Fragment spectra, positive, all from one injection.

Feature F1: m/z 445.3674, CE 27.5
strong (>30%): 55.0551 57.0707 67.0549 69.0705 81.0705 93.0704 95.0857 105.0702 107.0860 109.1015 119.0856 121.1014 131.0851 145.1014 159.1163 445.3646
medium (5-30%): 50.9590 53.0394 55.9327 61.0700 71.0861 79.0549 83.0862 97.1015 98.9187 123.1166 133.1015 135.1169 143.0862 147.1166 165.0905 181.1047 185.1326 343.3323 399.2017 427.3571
Precursor loses H2O to 427.3571. Low-mass fragments fit 147.1166 C11H15+, 145.1014 C11H13+, 143.0862 C11H11+, 135.1169 C10H15+, 133.1015 C10H13+, 131.0851 C10H11+, 123.1166 C9H15+, 121.1014 C9H13+, 119.0856 C9H11+, 109.1015 C8H13+, 107.0860 C8H11+, 105.0702 C8H9+, 97.1015 C7H13+, 95.0857 C7H11+, 93.0704 C7H9+, 81.0705 C6H9+, 71.0861 C5H11+.

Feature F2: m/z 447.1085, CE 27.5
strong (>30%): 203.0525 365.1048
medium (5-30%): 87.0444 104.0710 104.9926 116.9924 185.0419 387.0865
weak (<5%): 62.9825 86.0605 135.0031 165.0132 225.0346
Low-mass fragments fit 104.0710 C4H10NO2+, 87.0444 C4H7O2+.

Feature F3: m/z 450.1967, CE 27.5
strong (>30%): 57.0342 [C3H5O+] 69.0341 [C4H5O+] 85.0289 [C4H5O2+] 87.0446 [C4H7O2+] 97.0286 [C5H5O2+] 115.0391 [C5H7O3+] 121.0648 [C8H9O+] 133.0494 [C5H9O4+] 145.0648 [C10H9O+]
medium (5-30%): 109.0288 [C6H5O2+] 127.0393 [C6H7O3+] 142.0328 156.9167 163.0753 [C10H11O2+] 175.0754 [C11H11O2+] 181.0872 217.0862 [C13H13O3+] 236.2587 424.1765
weak (<5%): 75.0447 [C3H7O2+] 105.9817
[M+NH4]+ of C19H28O11; probably osmanthuside H, OCC1(O)COC(OCC2OC(OCCc3ccc(O)cc3)C(O)C(O)C2O)C1O or a near isomer. Class: Phenols.

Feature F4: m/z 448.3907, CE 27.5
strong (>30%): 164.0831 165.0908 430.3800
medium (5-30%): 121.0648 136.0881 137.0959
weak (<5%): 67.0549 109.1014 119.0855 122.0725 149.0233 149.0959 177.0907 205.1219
Precursor loses H2O to 430.3800. Tentative formulas, best first: C27H50N3O2+, score 0.64. If right, neutral C27H49N3O2, [M+H]+. Assuming C27H50N3O2+: peaks explained: 430.3800 C27H48N3O+, 205.1219 C13H17O2+, 165.0908 C10H13O2+, 137.0959 C9H13O+, 121.0648 C8H9O+, 109.1014 C8H13+.

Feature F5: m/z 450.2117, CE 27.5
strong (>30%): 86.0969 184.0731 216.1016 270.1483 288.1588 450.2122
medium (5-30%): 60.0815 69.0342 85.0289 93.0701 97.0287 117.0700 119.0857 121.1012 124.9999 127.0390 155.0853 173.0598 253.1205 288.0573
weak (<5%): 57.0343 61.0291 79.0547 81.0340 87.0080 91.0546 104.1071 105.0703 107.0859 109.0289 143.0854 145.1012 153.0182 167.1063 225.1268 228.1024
Precursor loses C6H10O5 to 288.1588, C6H12O6 to 270.1483. Tentative formulas, best first: C23H32NO8+, score 0.54. Assuming C23H32NO8+: fragments: 288.1588 C17H22NO3+, 270.1483 C17H20NO2+, 216.1016 C13H14NO2+, 173.0598 C11H9O2+, 167.1063 C10H15O2+, 155.0853 C12H11+, 145.1012 C11H13+, 127.0390 C6H7O3+, 121.1012 C9H13+, 119.0857 C9H11+, 117.0700 C9H9+, 107.0859 C8H11+, 97.0287 C5H5O2+, 93.0701 C7H9+, 91.0546 C7H7+, 85.0289 C4H5O2+, 81.0340 C5H5O+, 69.0342 C4H5O+.

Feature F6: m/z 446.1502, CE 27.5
strong (>30%): 69.0342 [C4H5O+] 85.0290 [C4H5O2+] 97.0287 [C5H5O2+] 109.0287 [C6H5O2+] 127.0389 [C6H7O3+] 136.0617
medium (5-30%): 55.0186 [C3H3O+] 57.0343 [C3H5O+] 71.0497 [C4H7O+] 73.0290 [C3H5O2+] 81.0340 [C5H5O+] 87.0082 [C3H3O3+] 98.9756 99.0443 [C5H7O2+] 105.0185 [C3H5O4+] 145.0494 [C6H9O4+] 152.0565 167.0280 189.0069 231.0492 [C9H11O7+] 237.0281 249.0603 [C9H13O8+]
weak (<5%): 56.9656 61.0290 84.0449 87.0445 105.0371 115.0394 [C5H7O3+] 123.0471 153.0406 170.0508 170.9960 176.0335 183.0282 213.0396 219.0176
Best ion formula, uncertain: C15H28NO14+.
Ranked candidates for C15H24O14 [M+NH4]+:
  O=C(CC(=O)OC1OC(CO)C(O)C(O)C1O)OC1OC(CO)C(O)C(O)C1O: 0.17
  CC(=O)C(=O)OC1(OC2(CO)OC(CO)C(O)C2O)OC(CO)C(O)C(O)C1O: 0.05
  something else: 0.78

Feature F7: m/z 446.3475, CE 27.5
strong (>30%): 57.0707 [C4H9+] 67.0549 [C5H7+] 109.1014 [C8H13+] 229.1431 [C12H21O4+] 257.2107 [C15H29O3+] 411.3097 [C24H43O5+ loss of H2O + NH3]
medium (5-30%): 55.0550 [C4H7+] 57.0343 [C3H5O+] 59.0500 [C3H7O+] 69.0704 [C5H9+] 71.0862 [C5H11+] 81.0705 [C6H9+] 83.0860 [C6H11+] 85.1017 [C6H13+] 91.0545 [C7H7+] 95.0859 [C7H11+] 173.1170 [C9H17O3+]
weak (<5%): 71.0497 85.0654 89.0605 93.0702 103.0761 107.0859 111.0807 119.0853 133.8270 137.0962 155.1073 183.1743 201.1857 282.3546 298.1773
Best ion formula, uncertain: C24H48NO6+.

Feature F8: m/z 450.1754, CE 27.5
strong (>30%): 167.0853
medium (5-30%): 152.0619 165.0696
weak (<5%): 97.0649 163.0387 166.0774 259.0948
Tentative formulas, best first: C22H28NO9+, score 0.87. Assuming C22H28NO9+: fragments: 167.0853 C13H11+, 165.0696 C13H9+.

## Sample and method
Study organism: Alsophila spinulosa
Instrument: Q Exactive
Data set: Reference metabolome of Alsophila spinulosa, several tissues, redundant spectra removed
